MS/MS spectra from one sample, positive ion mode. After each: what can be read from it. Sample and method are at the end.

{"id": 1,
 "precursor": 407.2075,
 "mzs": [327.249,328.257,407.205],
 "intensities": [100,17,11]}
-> Likely formula C17H36O7S ([M+Na]+, ion C17H36NaO7S+). Likely class: Organic sulfuric acids and derivatives. This scan alone may not settle the call. RT 338 s.
Peak assignments: 327.249 C17H36NaO4+ loss of SO3; 407.205 C17H36NaO7S+ (precursor)
Candidates for C17H36O7S [M+Na]+, with the chance of each: 2-[2-(2-undecoxyethoxy)ethoxy]ethyl hydrogen sulfate, CCCCCCCCCCCOCCOCCOCCOS(=O)(=O)O 38%; none of these 62%

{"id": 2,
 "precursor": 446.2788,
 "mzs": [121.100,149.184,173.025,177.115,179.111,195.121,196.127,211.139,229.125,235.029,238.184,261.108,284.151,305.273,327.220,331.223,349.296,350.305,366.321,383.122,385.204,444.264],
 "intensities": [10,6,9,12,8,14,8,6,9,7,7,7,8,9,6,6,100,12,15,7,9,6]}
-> Likely formula C19H40O8S ([M+NH4]+, ion C19H44NO8S+). This scan alone may not settle the call. RT 342 s.
Peak assignments: 121.100 C9H13+; 179.111 C8H19O2S+; 195.121 C12H19S+; 229.125 C12H21O2S+; 284.151 C11H26NO5S+ loss of C8H18O3; 349.296 C19H41O5+ loss of H3NO3S
Candidates for C19H40O8S [M+NH4]+, with the chance of each: CCCCCCCCCCCOCCOCCOCCOCCOS(=O)(=O)O 43%; none of these 57%

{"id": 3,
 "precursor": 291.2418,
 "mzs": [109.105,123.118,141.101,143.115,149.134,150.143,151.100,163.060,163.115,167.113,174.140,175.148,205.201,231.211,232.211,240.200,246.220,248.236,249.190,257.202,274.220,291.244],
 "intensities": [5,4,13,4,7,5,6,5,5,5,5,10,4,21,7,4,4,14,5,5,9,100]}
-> Ion formula probably C18H31N2O+. RT 342 s.
Peak assignments: 123.118 C9H15+ loss of C9H16N2O; 141.101 C7H13N2O+ loss of C11H18; 175.148 C13H19+ loss of C5H12N2O; 231.211 C17H27+ loss of CH4N2O; 246.220 C17H28N+ loss of CH3NO; 248.236 C17H30N+ loss of HNCO; 257.202 C17H25N2+ loss of CH6O; 291.244 C18H31N2O+ (precursor)

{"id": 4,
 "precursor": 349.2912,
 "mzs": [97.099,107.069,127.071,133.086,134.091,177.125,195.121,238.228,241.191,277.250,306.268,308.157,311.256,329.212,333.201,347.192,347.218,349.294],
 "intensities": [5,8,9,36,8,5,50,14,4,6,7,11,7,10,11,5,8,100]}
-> Likely formula C19H40O5 ([M+H]+, ion C19H41O5+). This scan alone may not settle the call. RT 340 s.
Peak assignments: 107.069 C4H11O3+; 195.121 C8H19O5+ loss of C11H22; 349.294 C19H41O5+ (precursor)
Candidates for C19H40O5 [M+H]+, with the chance of each: 2-[2-[2-(2-undecoxyethoxy)ethoxy]ethoxy]ethanol, CCCCCCCCCCCOCCOCCOCCOCCO 29%; 2-[2-[2-[2-(3-methyldecoxy)ethoxy]ethoxy]ethoxy]ethanol, CCCCCCCC(C)CCOCCOCCOCCOCCO 6%; 2-[2-[2-[2-(2-methyldecoxy)ethoxy]ethoxy]ethoxy]ethanol, CCCCCCCCC(C)COCCOCCOCCOCCO 4%; 2-[2-[2-(2-undecan-5-yloxyethoxy)ethoxy]ethoxy]ethanol, CCCCCCC(CCCC)OCCOCCOCCOCCO 4%; 2-[2-[2-[2-(2-ethylnonoxy)ethoxy]ethoxy]ethoxy]ethanol, CCCCCCCC(CC)COCCOCCOCCOCCO 3%; none of these 54%

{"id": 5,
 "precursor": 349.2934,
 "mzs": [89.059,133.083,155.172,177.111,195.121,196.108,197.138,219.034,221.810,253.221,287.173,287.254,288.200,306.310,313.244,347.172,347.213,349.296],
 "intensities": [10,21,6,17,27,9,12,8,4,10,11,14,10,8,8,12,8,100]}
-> Ion formula C19H41O5+; adduct and structure open. This scan alone may not settle the call. RT 341 s.

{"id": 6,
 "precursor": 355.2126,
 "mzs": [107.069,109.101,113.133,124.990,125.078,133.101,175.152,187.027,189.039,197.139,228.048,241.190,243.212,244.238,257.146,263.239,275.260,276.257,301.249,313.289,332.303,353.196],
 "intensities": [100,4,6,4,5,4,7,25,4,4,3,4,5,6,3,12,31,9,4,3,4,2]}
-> [M+H]+ of C16H34O6S; probably 2-(2-dodecoxyethoxy)ethyl hydrogen sulfate, CCCCCCCCCCCCOCCOCCOS(=O)(=O)O or a near isomer. RT 351 s.
Peak assignments: 107.069 C4H11O3+; 113.133 C8H17+; 133.101 C10H13+; 175.152 C10H23S+ loss of C6H12O6; 187.027 C4H11O6S+ loss of C12H24; 243.212 C15H31S+ loss of CH4O6; 275.260 C16H35O3+ loss of SO3
Candidates for C16H34O6S [M+H]+, with the chance of each: 2-(2-dodecoxyethoxy)ethyl hydrogen sulfate, CCCCCCCCCCCCOCCOCCOS(=O)(=O)O 72%; none of these 28%

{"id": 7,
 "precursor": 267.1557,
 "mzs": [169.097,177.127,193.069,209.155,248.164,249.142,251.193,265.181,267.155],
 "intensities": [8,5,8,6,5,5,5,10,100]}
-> Ion formula C13H24NaO4+; adduct and structure open. This ion alone may not settle the call. RT 341 s.

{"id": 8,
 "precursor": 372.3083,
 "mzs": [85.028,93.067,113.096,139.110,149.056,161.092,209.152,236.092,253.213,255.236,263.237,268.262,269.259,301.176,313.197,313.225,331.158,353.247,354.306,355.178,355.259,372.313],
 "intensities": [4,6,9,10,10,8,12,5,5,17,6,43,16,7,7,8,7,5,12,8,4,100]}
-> Ion formula probably C21H42NO4+. This scan alone may not settle the call. RT 345 s.

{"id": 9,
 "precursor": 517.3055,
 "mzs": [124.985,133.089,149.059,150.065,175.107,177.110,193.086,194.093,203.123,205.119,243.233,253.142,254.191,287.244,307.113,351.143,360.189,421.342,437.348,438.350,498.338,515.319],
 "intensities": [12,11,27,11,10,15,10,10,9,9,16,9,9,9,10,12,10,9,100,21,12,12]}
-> Ion formula probably C23H49O10S+. This scan alone may not settle the call. RT 350 s.
Peak assignments: 149.059 C9H9O2+; 193.086 C11H13O3+; 243.233 C15H31O2+; 253.142 C14H21O4+; 437.348 C23H49O7+ loss of SO3
Candidates for C23H48O10S [M+H]+, with the chance of each: CCCCCCCCCCCOCCOCCOCCOCCOCCOCCOS(=O)(=O)O (in silico) 11%; none of these 89%

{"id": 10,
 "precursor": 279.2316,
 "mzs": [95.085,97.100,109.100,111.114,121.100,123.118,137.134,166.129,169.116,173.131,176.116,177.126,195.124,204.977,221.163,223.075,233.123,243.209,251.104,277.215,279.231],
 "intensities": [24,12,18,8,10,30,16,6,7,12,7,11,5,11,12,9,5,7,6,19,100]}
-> Ion formula C18H31O2+; adduct and structure open. RT 354 s.

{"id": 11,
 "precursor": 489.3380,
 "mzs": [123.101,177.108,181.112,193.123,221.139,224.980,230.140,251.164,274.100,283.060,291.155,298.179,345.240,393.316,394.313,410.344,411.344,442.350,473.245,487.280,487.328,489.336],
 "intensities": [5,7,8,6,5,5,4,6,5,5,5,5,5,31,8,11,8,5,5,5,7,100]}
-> Ion formula probably C24H50NaO8+. This ion alone may not settle the call. RT 347 s.

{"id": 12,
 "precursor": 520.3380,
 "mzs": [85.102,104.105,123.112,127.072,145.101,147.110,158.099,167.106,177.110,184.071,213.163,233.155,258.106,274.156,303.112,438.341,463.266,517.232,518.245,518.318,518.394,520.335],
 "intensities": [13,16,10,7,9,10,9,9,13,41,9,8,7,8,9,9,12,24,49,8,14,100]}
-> Ion formula probably C26H51NO7P+. RT 343 s.

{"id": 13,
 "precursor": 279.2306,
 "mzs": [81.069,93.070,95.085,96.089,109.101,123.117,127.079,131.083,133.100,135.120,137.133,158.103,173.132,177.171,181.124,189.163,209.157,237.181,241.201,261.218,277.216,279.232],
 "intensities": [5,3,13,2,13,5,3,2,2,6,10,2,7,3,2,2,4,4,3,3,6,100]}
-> Ion formula C18H31O2+; adduct and structure open. RT 355 s.

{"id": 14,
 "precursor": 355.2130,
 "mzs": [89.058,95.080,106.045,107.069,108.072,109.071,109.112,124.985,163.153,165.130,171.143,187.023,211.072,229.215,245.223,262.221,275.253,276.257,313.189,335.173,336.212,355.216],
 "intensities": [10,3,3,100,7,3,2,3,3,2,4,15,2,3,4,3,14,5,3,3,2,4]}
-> Ion formula probably C16H35O6S+. This scan alone may not settle the call. Some main peaks are unassigned, so the spectrum may be mixed. RT 352 s.

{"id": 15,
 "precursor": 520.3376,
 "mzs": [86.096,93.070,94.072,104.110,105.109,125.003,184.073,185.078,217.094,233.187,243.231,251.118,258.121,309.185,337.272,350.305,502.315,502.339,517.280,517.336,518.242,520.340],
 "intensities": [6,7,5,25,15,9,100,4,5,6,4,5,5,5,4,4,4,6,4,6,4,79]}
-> A weak lead: LPC 18:2, C26H50NO7P, [M+H]+. RT 341 s.
Peak assignments: 86.096 C5H12N+; 93.070 C7H9+; 184.073 C5H15NO4P+; 243.231 C15H31O2+; 337.272 C21H37O3+ loss of C5H14NO4P; 350.305 C22H40NO2+ loss of C4H11O5P; 520.340 C26H51NO7P+ (precursor)

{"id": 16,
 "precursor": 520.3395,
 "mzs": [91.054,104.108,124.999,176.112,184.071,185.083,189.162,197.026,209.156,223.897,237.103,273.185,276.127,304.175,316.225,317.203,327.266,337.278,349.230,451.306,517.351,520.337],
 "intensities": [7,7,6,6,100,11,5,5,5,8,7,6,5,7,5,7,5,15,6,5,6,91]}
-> Ion formula probably C26H51NO7P+. This scan alone may not settle the call. RT 336 s.

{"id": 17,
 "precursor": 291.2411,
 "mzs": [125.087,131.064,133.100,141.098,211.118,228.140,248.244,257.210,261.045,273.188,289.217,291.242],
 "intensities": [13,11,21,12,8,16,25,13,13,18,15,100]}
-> Ion formula C18H31N2O+; adduct and structure open. This scan alone may not settle the call. RT 346 s.

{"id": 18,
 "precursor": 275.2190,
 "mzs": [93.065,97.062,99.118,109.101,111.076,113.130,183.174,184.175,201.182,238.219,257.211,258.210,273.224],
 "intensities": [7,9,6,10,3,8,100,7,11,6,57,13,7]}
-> Lipid MG 12:0 (C15H30O4, [M+H]+); chains and positions are not fixed. This scan alone may not settle the call. RT 344 s.
Peak assignments: 109.101 C8H13+ loss of C7H18O4; 183.174 C12H23O+ loss of C3H8O3; 257.211 C15H29O3+ loss of H2O

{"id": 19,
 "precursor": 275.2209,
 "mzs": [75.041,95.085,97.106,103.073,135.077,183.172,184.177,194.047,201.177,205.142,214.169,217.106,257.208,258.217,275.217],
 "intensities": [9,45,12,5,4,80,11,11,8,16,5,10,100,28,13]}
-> Ion formula C15H31O4+; adduct and structure open. This scan alone may not settle the call. RT 351 s.

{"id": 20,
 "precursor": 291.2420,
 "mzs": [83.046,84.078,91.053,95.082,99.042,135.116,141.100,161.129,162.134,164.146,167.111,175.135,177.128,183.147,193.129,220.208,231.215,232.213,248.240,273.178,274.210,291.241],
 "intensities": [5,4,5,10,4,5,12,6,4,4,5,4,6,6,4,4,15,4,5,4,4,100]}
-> Ion formula C18H31N2O+; adduct and structure open. This scan alone may not settle the call. RT 342 s.

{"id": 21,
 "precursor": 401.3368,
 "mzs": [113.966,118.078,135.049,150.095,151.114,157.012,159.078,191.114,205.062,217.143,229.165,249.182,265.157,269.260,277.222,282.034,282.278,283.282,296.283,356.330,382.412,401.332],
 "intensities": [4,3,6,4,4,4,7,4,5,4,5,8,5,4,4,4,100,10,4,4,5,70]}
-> Candidate ion formulas, none certain: C22H45N2O4+ (score 0.73, explains 52%). If right, neutral C22H44N2O4, [M+H]+. Assuming C22H45N2O4+: assigned ions: 282.278 C18H36NO+, 269.260 C16H33N2O+, 249.182 C11H25N2O4+. RT 346 s.

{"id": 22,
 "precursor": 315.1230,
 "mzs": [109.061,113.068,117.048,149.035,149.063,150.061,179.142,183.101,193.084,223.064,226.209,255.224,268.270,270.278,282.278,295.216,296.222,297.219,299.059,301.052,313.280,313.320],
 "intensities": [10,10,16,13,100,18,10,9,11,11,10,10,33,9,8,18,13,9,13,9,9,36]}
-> Ion formula probably C18H19O5+. This scan alone may not settle the call. Some main peaks are unassigned, so the spectrum may be mixed. RT 334 s.

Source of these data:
Organism or sample type: Homo sapiens
Mass spectrometer: maXis
Preparation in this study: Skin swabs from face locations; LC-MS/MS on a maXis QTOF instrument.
Sample: material: facial skin swab; time: day 1, 4 hours after first use; treatment: Colgate facial cleanser
Dataset: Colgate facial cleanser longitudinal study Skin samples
Tags: Facial cleanser, skin, temporal
